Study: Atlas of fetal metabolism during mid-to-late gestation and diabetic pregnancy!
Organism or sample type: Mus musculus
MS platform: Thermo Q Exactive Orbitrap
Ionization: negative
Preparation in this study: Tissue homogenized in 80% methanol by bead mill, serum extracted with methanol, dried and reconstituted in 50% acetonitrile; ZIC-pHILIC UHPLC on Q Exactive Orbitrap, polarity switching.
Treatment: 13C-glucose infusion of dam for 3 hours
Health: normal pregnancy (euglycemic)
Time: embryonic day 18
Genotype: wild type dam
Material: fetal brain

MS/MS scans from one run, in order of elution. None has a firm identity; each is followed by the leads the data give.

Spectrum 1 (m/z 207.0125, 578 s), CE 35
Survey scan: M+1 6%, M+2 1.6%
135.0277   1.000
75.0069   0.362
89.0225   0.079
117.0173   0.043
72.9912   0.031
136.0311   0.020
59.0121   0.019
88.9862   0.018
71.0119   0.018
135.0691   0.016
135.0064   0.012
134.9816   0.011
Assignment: Tentative composition C6H7O8-. This scan alone may not settle the call. Much of the strong signal is not assigned to this ion.

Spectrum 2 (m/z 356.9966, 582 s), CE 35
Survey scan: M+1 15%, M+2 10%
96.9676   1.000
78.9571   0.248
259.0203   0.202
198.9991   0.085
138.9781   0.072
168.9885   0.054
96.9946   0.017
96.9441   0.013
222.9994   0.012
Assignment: Tentative composition C6H15O13P2-. Another ion of the same compound would help confirm this. Much of the strong signal is not assigned to this ion.

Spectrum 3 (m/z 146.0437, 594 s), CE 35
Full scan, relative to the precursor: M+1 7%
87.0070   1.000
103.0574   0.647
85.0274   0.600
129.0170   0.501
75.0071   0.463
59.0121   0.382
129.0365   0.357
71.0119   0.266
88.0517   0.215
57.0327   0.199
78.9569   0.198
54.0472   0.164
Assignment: Mass differences fit NH3 to 129.0170, C2H5NO2 to 71.0119.

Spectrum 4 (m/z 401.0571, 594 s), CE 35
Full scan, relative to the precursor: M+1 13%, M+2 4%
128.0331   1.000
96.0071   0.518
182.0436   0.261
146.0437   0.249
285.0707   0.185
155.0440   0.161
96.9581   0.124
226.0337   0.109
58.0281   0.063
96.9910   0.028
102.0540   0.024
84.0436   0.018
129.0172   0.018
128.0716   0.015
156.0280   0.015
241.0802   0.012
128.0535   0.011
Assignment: Candidate ion formulas, none certain: C13H13N4O11- (score 0.11, explains 87%).

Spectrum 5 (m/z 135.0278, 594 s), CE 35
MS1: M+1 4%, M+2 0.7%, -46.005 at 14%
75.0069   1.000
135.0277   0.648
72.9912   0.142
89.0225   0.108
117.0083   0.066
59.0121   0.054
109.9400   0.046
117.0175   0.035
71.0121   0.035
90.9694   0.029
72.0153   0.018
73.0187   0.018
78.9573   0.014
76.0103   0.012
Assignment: Mass differences fit CH2O2 to 89.0225, C2H4O2 to 75.0069.

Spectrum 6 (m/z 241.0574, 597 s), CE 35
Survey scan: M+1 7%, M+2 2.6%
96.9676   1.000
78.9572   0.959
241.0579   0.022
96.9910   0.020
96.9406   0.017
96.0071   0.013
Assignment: Likely formula C6H15N2O6P ([M-H]-, ion C6H14N2O6P-). Much of the strong signal is not assigned to this ion.

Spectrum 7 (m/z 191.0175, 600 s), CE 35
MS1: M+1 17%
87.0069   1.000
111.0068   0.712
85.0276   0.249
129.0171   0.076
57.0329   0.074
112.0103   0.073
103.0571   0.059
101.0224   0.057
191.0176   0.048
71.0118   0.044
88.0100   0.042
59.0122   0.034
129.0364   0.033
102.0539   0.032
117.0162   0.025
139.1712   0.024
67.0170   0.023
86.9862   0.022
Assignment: The ion is C6H7O7-. This scan alone may not settle the call. Much of the strong signal is not assigned to this ion.

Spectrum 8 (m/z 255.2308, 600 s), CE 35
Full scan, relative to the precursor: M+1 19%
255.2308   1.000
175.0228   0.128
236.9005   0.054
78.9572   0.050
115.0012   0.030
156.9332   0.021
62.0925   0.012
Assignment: The ion is C16H31O2-.

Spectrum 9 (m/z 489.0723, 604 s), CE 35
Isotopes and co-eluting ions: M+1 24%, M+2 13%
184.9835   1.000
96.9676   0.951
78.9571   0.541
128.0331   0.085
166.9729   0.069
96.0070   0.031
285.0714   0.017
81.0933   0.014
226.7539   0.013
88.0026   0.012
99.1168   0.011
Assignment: Likely inorganic or metal-containing ion.

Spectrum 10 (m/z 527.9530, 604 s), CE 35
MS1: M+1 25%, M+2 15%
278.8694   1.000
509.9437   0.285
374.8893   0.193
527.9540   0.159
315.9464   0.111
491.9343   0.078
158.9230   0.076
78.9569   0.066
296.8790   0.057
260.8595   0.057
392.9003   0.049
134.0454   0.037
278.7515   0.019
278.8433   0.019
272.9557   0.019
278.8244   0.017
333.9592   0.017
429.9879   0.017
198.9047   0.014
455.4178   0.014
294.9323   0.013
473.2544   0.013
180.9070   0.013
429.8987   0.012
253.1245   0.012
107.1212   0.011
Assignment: Likely inorganic or metal-containing ion.

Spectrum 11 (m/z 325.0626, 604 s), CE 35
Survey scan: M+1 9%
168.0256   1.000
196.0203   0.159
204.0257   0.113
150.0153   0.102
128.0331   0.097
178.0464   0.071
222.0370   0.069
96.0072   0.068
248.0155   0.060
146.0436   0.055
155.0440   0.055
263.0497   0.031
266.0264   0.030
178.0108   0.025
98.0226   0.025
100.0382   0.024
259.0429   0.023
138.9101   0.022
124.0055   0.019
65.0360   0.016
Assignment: The ion is C11H14N2NaO8-. Another ion of the same compound would help confirm this.

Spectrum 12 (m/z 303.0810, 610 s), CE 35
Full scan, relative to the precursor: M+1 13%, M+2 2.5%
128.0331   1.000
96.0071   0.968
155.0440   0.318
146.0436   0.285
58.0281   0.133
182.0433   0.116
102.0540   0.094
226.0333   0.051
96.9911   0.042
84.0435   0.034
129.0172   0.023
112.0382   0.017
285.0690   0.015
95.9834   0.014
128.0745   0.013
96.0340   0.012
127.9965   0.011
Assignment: Likely spaglumic acid, CC(=O)NC(CC(=O)O)C(=O)NC(CCC(=O)O)C(=O)O or a close isomer (C11H16N2O8, [M-H]-).

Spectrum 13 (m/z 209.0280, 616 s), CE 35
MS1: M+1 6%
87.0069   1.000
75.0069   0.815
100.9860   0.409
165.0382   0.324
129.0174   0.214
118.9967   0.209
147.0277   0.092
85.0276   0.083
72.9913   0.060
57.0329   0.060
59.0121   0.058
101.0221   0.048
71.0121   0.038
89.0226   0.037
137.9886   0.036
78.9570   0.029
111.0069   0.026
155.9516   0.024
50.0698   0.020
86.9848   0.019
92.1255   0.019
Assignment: Likely formula C6H10O8 ([M-H]-, ion C6H9O8-). Much of the strong signal is not assigned to this ion.

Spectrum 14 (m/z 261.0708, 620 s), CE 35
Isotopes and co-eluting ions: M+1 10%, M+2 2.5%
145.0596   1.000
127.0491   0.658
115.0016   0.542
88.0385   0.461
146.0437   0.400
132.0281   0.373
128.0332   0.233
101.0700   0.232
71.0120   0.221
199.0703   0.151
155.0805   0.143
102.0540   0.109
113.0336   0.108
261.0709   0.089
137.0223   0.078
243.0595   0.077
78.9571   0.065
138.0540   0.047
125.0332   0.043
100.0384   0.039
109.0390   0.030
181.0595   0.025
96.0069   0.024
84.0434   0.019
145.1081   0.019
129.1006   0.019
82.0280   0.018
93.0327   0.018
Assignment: The ion is C9H13N2O7-.

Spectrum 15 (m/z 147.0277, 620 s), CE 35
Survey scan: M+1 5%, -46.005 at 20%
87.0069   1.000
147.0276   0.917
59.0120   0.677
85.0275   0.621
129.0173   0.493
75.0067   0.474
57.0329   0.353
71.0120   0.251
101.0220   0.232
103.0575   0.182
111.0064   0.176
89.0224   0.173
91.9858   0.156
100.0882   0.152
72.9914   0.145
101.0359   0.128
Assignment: Mass differences fit H2O to 129.0173, 2 H2O to 111.0064, CH2O2 to 101.0220, C2H4O2 to 87.0069.

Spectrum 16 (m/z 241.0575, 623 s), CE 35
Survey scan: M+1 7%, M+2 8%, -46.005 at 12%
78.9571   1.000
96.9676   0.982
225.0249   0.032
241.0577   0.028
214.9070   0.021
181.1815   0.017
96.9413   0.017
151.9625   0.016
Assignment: The ion is C6H14N2O6P-. Much of the strong signal is not assigned to this ion.

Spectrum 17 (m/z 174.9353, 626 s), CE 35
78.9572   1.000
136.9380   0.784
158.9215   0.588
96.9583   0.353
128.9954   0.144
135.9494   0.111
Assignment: Likely inorganic or metal-containing ion.

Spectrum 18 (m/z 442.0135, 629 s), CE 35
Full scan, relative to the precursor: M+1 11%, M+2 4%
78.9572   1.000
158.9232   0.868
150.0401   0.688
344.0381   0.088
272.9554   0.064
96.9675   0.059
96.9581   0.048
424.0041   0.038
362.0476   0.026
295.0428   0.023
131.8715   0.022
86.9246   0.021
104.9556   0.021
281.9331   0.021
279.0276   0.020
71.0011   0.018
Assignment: [M-H]- of C10H15N5O11P2, probably Guanosine diphosphate, Nc1nc(=O)c2ncn(C3OC(COP(=O)(O)OP(=O)(O)O)C(O)C3O)c2[nH]1. Much of the strong signal is not assigned to this ion.

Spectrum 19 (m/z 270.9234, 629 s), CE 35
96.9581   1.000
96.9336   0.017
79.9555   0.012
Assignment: Likely inorganic or metal-containing ion.
